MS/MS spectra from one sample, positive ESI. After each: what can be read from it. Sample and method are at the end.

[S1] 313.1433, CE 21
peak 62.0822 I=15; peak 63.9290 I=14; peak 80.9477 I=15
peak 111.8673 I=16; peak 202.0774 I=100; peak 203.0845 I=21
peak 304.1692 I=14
Ion C19H21O4+, likely [M+H]+ of C19H20O4; structure open. Estimated probability 0.74. It comes off at 23.8 min.
Peaks:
203.0845 C16H11+
202.0774 C16H10+•

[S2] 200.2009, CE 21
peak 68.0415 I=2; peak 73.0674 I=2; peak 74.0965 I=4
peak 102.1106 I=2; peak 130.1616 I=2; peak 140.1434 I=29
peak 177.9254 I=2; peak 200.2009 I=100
Ion C12H26NO+, likely [M+H]+ of C12H25NO; structure open. Estimated probability 0.77. It comes off at 23.8 min.
Peaks:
200.2009 C12H26NO+ precursor
140.1434 C9H18N+
74.0965 C4H12N+

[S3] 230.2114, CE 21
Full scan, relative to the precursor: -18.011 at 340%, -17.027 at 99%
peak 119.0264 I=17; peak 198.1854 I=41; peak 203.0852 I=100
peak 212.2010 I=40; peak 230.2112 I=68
Ion formula probably C13H28NO2+. It comes off at 23.7 min.

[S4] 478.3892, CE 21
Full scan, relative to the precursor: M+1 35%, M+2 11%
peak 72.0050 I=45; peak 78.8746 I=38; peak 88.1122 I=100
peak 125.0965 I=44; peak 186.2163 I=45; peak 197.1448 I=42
Ion formula probably C29H52NO4+. Much of the strong signal is not assigned to this ion. It comes off at 23.8 min.

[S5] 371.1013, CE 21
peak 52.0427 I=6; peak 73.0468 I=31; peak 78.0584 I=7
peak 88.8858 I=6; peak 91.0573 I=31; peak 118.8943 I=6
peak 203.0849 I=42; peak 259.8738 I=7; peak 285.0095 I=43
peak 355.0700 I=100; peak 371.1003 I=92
Likely siloxane background ion. Estimated probability 0.95. It comes off at 23.7 min.

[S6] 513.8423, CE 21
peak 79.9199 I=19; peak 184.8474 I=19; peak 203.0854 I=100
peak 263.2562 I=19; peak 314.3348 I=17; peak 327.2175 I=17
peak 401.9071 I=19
Likely inorganic or metal-containing ion. A better scan would help confirm this. Estimated probability 0.78. It comes off at 23.8 min.

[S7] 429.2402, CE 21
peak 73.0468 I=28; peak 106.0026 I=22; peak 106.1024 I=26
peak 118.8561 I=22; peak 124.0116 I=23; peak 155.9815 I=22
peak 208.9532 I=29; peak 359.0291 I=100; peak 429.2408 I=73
Likely siloxane background ion. A better scan would help confirm this. Estimated probability 0.93. It comes off at 23.8 min.

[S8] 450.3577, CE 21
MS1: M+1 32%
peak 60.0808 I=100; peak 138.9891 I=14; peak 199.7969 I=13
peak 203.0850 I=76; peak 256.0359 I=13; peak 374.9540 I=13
Ion formula probably C27H48NO4+. It comes off at 23.8 min.

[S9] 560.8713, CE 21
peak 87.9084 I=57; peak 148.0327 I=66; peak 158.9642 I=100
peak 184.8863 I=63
Likely inorganic or metal-containing ion. Estimated probability 0.65. It comes off at 23.8 min.

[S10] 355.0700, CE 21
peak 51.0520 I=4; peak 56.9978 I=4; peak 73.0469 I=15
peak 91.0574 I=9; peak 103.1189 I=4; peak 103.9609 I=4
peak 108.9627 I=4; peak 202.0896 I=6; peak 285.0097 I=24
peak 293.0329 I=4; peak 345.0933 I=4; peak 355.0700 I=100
Likely siloxane background ion. Estimated probability 0.95. It comes off at 23.7 min.

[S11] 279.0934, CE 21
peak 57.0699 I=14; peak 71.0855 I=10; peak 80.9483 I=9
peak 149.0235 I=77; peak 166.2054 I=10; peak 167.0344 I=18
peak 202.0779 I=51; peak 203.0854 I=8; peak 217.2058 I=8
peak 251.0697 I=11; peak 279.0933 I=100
Unknown. The spectrum may be mixed. It comes off at 23.8 min.

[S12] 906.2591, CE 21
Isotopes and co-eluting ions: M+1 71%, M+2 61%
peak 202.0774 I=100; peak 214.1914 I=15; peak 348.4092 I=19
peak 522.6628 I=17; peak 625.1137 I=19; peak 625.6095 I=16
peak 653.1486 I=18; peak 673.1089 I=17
Likely siloxane background ion. A better scan would help confirm this. Estimated probability 0.93. It comes off at 23.8 min.

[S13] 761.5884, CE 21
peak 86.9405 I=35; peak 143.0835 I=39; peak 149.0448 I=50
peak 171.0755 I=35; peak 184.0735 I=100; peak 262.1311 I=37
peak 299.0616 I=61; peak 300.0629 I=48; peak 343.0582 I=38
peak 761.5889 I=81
The ion is C42H83NO8P+. What was isolated is the M+1 isotope of that ion. The spectrum may be mixed. It comes off at 23.8 min.

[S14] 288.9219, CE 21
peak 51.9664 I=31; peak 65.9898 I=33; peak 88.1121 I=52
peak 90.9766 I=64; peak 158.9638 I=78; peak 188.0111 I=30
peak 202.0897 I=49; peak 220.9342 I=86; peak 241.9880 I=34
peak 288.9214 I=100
Likely inorganic or metal-containing ion. Estimated probability 0.80. It comes off at 23.8 min.

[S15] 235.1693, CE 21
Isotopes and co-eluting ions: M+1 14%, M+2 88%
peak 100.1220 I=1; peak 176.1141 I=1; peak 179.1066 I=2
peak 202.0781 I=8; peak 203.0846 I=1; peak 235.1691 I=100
Ion formula probably C15H23O2+. It comes off at 23.8 min.

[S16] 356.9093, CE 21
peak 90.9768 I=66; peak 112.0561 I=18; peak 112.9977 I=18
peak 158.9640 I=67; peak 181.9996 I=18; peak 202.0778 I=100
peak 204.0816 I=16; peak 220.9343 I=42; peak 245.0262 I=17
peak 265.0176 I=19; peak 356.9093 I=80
Likely inorganic or metal-containing ion. Estimated probability 0.80. It comes off at 23.8 min.

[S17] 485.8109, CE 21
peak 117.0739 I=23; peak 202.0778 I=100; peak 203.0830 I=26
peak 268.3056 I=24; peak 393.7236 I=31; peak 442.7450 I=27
Likely inorganic or metal-containing ion. A better scan would help confirm this. Estimated probability 0.78. It comes off at 23.8 min.

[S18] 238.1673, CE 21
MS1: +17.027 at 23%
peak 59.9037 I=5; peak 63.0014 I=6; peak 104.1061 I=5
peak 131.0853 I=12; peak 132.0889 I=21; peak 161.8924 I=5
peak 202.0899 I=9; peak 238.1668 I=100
Ion formula probably C18H21+. What was isolated is the M+1 isotope of that ion. It comes off at 23.7 min.

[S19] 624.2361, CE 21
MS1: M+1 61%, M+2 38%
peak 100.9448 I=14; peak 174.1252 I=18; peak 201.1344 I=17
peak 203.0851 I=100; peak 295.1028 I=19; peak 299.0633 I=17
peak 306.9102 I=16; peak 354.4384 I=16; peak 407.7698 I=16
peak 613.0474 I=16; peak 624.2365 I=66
Unassigned. It comes off at 23.8 min.

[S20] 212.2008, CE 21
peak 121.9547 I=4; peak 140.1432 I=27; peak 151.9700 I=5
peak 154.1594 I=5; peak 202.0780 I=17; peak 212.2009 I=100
Ion formula probably C13H26NO+. Estimated probability 0.89. It comes off at 23.8 min.
Peaks:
212.2009 C13H26NO+ precursor
154.1594 C10H20N+
140.1432 C9H18N+

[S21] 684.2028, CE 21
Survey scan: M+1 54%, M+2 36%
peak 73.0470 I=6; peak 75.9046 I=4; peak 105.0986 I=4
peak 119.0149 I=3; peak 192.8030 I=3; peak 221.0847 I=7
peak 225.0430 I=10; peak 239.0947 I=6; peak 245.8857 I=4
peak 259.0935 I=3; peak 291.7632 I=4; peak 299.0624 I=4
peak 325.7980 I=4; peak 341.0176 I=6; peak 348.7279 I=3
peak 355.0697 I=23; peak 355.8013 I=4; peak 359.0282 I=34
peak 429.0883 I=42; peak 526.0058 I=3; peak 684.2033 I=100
Likely siloxane background ion. Estimated probability 0.95. It comes off at 23.8 min.

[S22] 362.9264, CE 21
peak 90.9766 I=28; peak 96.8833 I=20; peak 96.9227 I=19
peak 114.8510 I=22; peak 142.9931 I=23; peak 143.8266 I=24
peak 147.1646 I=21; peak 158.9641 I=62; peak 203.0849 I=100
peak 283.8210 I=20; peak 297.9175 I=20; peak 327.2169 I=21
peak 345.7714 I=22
Likely inorganic or metal-containing ion. Estimated probability 0.65. It comes off at 23.8 min.

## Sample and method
Organism: Homo sapiens; human cytomegalovirus
Mass spectrometer: Thermo Orbitrap Exploris 240
Method: positive mode, reversed phase C18
Strain: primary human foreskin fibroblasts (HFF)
Time: 72 hours post infection
Material: cultured primary fibroblast cells
Treatment: HCMV infection with vehicle (water)
This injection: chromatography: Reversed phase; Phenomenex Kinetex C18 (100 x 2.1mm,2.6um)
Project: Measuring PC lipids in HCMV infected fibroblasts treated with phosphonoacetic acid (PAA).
